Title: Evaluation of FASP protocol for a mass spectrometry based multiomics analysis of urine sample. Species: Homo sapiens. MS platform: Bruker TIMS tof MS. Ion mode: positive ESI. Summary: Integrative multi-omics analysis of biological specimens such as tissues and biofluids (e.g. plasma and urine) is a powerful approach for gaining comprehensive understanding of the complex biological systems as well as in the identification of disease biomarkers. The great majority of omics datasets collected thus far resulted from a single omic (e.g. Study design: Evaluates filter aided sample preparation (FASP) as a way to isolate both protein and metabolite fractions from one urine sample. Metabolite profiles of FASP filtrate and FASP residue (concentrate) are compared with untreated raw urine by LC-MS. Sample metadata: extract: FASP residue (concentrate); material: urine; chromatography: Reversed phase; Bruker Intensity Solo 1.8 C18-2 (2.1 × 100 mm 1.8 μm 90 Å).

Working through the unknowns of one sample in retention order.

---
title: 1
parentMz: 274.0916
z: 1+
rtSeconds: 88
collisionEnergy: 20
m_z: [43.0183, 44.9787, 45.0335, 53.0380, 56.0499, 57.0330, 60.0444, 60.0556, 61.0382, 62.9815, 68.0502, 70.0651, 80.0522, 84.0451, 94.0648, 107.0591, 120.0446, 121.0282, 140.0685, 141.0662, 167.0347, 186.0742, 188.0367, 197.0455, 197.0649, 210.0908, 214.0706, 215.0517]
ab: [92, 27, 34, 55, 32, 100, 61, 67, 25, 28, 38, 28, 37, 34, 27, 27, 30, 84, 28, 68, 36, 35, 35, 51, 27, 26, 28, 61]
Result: Best ion formula, uncertain: C11H16NO7+. This scan alone may not settle the call.

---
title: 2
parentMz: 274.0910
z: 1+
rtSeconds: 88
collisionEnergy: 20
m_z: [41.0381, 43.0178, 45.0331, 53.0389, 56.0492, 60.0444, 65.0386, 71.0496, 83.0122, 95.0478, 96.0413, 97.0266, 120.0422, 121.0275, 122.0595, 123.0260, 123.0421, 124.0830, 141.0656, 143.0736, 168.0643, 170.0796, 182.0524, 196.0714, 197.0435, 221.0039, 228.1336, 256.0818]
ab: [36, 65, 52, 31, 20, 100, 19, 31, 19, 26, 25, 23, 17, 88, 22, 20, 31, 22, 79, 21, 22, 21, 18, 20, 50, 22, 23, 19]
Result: Best ion formula, uncertain: C11H16NO7+. Estimated probability 0.85.
Candidates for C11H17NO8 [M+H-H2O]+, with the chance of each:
  5-N-Acetyl-2-deoxy-2,3-didehydro-neuraminic acid, CC(=O)NC1C(O)C=C(C(=O)O)OC1C(O)C(O)CO, p=0.50
  N-acetyl-2,7-anhydro-alpha-neuraminic acid, CC(=O)NC1C(O)CC2(C(=O)O)OC(C(O)CO)C1O2, p=0.04
  something else, p=0.46
Peak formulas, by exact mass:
  197.0435 C9H9O5+
  196.0714 C10H12O4+•
  170.0796 C8H12NO3+
  168.0643 C8H10NO3+
  122.0595 C7H8NO+
  121.0275 C7H5O2+
  83.0122 C4H3O2+
  71.0496 C4H7O+
  65.0386 C5H5+
  60.0444 C2H6NO+
  56.0492 C3H6N+
  53.0389 C4H5+
  45.0331 C2H5O+
  43.0178 C2H3O+
  41.0381 C3H5+

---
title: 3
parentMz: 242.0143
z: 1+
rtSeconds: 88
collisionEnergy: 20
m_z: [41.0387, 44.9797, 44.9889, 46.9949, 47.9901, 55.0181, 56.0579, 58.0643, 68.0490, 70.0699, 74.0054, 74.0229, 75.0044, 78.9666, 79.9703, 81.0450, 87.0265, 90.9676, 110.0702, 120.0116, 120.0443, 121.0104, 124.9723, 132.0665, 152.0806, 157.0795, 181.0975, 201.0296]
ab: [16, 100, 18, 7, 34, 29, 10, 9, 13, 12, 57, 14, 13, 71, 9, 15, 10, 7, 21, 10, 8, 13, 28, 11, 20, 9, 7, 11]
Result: Best ion formula, uncertain: C6H12NO5S2+. Estimated probability 0.64.
Candidates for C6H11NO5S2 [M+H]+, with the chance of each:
  3-Mercaptolactate-cysteine disulfide, NC(CSSCC(O)C(=O)O)C(=O)O, p=0.38
  something else, p=0.62
Peak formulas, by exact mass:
  124.9723 C2H5O2S2+
  120.0116 C3H6NO2S+
  90.9676 C2H3S2+
  87.0265 C4H7S+
  78.9666 CH3S2+
  74.0229 C2H4NO2+
  74.0054 C2H4NS+
  68.0490 C4H6N+
  58.0643 C3H8N+
  55.0181 C3H3O+
  46.9949 CH3S+
  44.9797 CHS+
  41.0387 C3H5+

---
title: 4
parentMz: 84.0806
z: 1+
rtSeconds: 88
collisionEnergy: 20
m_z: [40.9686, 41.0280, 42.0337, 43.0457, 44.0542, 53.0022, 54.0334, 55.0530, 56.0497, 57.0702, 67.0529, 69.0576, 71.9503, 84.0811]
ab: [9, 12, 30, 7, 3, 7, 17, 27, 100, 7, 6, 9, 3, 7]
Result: Likely formula C5H9N ([M+H]+, ion C5H10N+). Estimated probability 0.77.
Peak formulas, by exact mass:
  84.0811 C5H10N+ precursor
  57.0702 C4H9+
  56.0497 C3H6N+
  54.0334 C3H4N+
  42.0337 C2H4N+

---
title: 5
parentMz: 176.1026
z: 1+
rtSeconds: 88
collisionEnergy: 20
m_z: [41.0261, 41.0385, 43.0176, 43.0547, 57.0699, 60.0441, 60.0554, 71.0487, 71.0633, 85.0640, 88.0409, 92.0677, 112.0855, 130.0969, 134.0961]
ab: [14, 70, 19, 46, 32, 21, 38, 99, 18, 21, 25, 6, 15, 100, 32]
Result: Likely formula C6H13N3O3 ([M+H]+, ion C6H14N3O3+). This scan alone may not settle the call. Estimated probability 0.91.
Candidates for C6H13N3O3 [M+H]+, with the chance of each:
  5-Guanidino-2-hydroxypentanoic acid, N=C(N)NCCCC(O)C(=O)O, p=0.31
  something else, p=0.69
Peak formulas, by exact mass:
  130.0969 C5H12N3O+
  112.0855 C5H10N3+
  85.0640 C5H9O+
  71.0487 C4H7O+
  60.0441 C2H6NO+
  57.0699 C4H9+
  43.0547 C3H7+
  43.0176 C2H3O+
  41.0385 C3H5+

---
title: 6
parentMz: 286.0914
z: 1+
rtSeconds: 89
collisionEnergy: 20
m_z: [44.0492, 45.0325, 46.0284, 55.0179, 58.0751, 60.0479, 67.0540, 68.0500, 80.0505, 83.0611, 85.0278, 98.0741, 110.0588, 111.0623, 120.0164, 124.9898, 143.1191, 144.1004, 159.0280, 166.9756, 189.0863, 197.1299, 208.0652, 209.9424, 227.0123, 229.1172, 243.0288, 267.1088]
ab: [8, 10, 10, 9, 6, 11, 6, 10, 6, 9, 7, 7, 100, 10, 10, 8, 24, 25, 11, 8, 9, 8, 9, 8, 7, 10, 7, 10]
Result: Best ion formula, uncertain: C12H16NO7+. Estimated probability 0.81.
Candidates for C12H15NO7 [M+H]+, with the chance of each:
  Nc1ccc(OC2OC(C(=O)O)C(O)C(O)C2O)cc1, p=0.20
  Nc1ccccc1OC1OC(C(=O)O)C(O)C(O)C1O, p=0.12
  6-(3-aminophenoxy)-3,4,5-trihydroxyoxane-2-carboxylic acid, Nc1cccc(OC2OC(C(=O)O)C(O)C(O)C2O)c1, p=0.06
  something else, p=0.62
Peak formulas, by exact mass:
  159.0280 C6H7O5+
  110.0588 C6H8NO+
  85.0278 C4H5O2+
  68.0500 C4H6N+
  67.0540 C5H7+
  55.0179 C3H3O+
  46.0284 CH4NO+
  45.0325 C2H5O+
  44.0492 C2H6N+

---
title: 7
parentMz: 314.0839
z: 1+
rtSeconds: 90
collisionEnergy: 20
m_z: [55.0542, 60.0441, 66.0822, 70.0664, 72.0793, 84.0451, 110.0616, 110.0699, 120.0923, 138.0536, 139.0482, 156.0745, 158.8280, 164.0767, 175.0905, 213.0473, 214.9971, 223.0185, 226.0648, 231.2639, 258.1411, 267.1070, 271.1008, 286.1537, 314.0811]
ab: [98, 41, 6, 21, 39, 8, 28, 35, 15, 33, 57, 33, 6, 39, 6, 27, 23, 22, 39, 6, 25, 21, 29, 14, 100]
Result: Precursor loses C6H8O6 to 138.0536. Fragments with one fitting formula: 60.0441 C2H6NO+, 55.0542 C4H7+.

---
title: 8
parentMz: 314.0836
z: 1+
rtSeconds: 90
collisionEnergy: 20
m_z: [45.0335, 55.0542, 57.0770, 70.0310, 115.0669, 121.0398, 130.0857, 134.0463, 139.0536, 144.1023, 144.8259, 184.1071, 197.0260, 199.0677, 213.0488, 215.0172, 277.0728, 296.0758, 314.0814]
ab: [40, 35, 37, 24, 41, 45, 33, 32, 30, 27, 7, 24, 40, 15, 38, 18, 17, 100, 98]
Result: Fragments with one fitting formula: 130.0857 C6H12NO2+, 55.0542 C4H7+, 45.0335 C2H5O+.

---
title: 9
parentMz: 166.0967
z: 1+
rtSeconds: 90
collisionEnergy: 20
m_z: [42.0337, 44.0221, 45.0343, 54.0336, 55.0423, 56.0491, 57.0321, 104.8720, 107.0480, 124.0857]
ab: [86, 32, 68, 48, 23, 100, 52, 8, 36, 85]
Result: Best ion formula, uncertain: C8H12N3O+. Estimated probability 0.65.
Peak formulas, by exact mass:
  124.0857 C6H10N3+
  107.0480 C7H7O+
  56.0491 C3H6N+
  54.0336 C3H4N+
  42.0337 C2H4N+

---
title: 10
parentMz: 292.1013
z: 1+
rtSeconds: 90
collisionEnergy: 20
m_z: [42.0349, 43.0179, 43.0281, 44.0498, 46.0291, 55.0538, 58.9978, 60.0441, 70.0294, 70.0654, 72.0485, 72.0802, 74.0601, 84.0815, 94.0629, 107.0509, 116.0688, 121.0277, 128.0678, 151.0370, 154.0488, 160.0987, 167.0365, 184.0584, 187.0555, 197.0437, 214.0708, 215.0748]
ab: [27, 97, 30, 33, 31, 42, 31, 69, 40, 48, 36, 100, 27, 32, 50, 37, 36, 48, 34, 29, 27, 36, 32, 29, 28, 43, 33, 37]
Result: Best ion formula, uncertain: C11H18NO8+. Estimated probability 0.85.
Candidates, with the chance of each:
  5-N-Acetyl-2-deoxy-2,3-didehydro-neuraminic acid, CC(=O)NC1C(O)C=C(C(=O)O)OC1C(O)C(O)CO as [M+H]+, p=0.46
  N-acetylneuraminate, CC(=O)NC1C(O)CC(O)(C(=O)O)OC1C(O)C(O)CO as [M+H-H2O]+, p=0.07
  CC(=O)NC(C(O)C(O)CO)C1OC(O)(C(=O)O)CC1O as [M+H-H2O]+, p=0.04
  something else, p=0.43
Peak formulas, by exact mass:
  215.0748 C6H15O8+
  214.0708 C9H12NO5+
  197.0437 C9H9O5+
  154.0488 C7H8NO3+
  121.0277 C7H5O2+
  74.0601 C3H8NO+
  72.0802 C4H10N+
  70.0654 C4H8N+
  70.0294 C3H4NO+
  60.0441 C2H6NO+
  55.0538 C4H7+
  46.0291 CH4NO+
  44.0498 C2H6N+
  43.0179 C2H3O+

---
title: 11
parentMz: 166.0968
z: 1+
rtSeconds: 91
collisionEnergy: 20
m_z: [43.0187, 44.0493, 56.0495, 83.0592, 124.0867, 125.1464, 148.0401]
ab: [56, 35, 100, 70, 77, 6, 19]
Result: Best ion formula, uncertain: C8H12N3O+. Estimated probability 0.86.
Candidates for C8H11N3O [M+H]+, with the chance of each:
  N-methyl-N-(5-methylpyrazin-2-yl)acetamide, CC(=O)N(C)c1cnc(C)cn1, p=0.08
  4-(3-methylimidazol-4-yl)pyrrolidin-2-one, Cn1cncc1C1CNC(=O)C1, p=0.04
  something else, p=0.88
Peak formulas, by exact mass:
  124.0867 C6H10N3+
  83.0592 C4H7N2+
  56.0495 C3H6N+
  44.0493 C2H6N+

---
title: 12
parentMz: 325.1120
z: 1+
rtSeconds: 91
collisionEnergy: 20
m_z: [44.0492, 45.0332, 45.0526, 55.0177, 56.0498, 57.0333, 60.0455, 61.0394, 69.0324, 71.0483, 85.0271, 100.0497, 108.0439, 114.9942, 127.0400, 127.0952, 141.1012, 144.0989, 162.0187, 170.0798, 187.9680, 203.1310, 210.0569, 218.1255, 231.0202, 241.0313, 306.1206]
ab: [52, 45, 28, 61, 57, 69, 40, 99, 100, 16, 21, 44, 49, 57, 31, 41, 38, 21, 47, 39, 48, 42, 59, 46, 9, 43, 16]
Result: Best ion formula, uncertain: C12H21O10+. This scan alone may not settle the call. Much of the strong signal is not assigned to this ion.

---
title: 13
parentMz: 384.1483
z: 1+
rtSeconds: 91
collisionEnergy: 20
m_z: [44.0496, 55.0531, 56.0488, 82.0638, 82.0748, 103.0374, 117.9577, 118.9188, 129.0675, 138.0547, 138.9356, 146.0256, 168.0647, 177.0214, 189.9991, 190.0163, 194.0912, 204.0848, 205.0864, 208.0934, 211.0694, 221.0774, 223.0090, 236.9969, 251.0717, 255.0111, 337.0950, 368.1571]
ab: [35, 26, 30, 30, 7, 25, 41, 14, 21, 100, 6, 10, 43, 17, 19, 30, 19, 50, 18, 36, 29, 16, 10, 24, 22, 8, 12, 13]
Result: Best ion formula, uncertain: C14H26NO11+.

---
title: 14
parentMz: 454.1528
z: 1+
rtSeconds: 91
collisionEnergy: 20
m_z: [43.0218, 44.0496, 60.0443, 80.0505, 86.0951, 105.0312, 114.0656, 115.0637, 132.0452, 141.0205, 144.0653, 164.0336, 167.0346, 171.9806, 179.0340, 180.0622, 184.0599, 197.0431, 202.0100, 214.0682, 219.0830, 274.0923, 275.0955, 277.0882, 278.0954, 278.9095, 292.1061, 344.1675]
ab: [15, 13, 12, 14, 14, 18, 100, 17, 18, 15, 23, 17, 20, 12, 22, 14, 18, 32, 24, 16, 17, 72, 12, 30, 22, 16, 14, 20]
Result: Best ion formula, uncertain: C17H28NO13+. This scan alone may not settle the call.

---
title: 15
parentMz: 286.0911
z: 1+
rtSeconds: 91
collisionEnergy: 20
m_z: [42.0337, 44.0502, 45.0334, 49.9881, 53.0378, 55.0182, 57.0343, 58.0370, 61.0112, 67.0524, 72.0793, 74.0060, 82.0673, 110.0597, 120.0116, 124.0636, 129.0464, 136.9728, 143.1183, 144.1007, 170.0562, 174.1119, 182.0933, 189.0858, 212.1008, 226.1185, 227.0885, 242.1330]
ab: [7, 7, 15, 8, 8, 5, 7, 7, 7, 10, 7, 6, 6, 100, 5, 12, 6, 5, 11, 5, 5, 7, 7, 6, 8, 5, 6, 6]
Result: Best ion formula, uncertain: C12H16NO7+. Estimated probability 0.81.
Candidates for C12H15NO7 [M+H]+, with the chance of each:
  Nc1ccc(OC2OC(C(=O)O)C(O)C(O)C2O)cc1, p=0.14
  Nc1ccccc1OC1OC(C(=O)O)C(O)C(O)C1O, p=0.11
  something else, p=0.75
Peak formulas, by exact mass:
  110.0597 C6H8NO+
  55.0182 C3H3O+
  53.0378 C4H5+
  45.0334 C2H5O+
  44.0502 C2H6N+
  42.0337 C2H4N+

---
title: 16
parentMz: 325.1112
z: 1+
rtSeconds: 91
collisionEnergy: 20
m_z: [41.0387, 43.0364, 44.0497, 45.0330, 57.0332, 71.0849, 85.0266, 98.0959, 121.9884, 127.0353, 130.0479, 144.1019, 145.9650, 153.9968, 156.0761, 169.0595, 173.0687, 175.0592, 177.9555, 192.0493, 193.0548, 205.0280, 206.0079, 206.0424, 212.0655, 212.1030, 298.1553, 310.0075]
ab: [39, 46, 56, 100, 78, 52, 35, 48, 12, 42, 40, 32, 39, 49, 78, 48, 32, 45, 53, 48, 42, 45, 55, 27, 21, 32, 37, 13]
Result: Best ion formula, uncertain: C12H21O10+. This scan alone may not settle the call. Much of the strong signal is not assigned to this ion.

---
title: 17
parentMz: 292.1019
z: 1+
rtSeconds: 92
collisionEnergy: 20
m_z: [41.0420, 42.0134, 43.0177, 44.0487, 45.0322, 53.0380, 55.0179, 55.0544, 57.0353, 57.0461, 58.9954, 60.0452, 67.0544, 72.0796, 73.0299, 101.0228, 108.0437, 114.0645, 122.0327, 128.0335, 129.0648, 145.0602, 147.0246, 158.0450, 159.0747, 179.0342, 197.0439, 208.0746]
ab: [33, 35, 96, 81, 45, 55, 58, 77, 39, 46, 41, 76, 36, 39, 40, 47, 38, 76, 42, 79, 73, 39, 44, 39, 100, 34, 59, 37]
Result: Best ion formula, uncertain: C11H18NO8+. This scan alone may not settle the call.

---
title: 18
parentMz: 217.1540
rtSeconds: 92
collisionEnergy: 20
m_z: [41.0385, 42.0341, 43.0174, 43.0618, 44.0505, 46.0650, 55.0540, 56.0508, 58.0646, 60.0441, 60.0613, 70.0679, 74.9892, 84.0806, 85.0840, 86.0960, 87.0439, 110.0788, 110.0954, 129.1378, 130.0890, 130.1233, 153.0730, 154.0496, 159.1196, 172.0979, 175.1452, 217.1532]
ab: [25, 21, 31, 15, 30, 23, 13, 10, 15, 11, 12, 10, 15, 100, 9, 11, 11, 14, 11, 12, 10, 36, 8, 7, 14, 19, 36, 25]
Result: Best ion formula, uncertain: C10H21N2O3+. Estimated probability 0.80.
Peak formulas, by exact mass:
  217.1532 C10H21N2O3+ precursor
  129.1378 C7H17N2+
  110.0954 C7H12N+
  87.0439 C4H7O2+
  86.0960 C5H12N+
  84.0806 C5H10N+
  60.0441 C2H6NO+
  58.0646 C3H8N+
  55.0540 C4H7+
  46.0650 C2H8N+
  43.0174 C2H3O+
  42.0341 C2H4N+
  41.0385 C3H5+

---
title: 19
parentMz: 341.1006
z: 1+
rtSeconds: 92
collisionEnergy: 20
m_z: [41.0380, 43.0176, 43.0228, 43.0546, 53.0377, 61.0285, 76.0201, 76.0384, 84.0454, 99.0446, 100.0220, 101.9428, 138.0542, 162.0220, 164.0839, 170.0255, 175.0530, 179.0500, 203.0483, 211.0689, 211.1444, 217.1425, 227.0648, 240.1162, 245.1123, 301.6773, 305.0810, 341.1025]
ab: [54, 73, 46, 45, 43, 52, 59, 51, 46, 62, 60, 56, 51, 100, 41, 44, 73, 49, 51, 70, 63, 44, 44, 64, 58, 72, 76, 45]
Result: Precursor loses 2 H2O to 305.0810. Fragments with one fitting formula: 138.0542 C7H8NO2+, 76.0384 C2H6NO2+, 61.0285 C2H5O2+, 43.0546 C3H7+, 43.0176 C2H3O+, 41.0380 C3H5+.
